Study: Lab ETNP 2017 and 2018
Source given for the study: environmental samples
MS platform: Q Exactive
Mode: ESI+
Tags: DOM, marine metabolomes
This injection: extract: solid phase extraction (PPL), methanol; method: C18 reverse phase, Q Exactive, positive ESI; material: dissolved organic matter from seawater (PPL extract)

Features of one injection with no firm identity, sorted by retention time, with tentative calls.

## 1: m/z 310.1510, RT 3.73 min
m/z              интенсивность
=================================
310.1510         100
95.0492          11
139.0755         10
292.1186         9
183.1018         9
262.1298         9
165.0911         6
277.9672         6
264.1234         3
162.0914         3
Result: Fragments with one fitting formula: 95.0492 C6H7O+.

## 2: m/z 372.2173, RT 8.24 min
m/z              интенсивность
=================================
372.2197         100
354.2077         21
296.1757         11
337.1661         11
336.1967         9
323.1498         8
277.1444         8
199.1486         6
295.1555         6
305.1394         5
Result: Precursor loses H2O to 354.2077, 2 H2O to 336.1967.

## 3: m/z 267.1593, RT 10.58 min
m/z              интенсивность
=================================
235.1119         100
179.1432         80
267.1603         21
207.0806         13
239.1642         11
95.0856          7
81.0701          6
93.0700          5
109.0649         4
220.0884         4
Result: Composition C15H23O4+; not identified further.

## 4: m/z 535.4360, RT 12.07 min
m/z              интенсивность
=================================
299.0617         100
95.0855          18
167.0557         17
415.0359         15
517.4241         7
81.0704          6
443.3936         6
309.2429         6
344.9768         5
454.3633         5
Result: Tentative composition C33H59O5+. This ion alone may not settle the call. Some main peaks are unassigned, so the spectrum may be mixed.
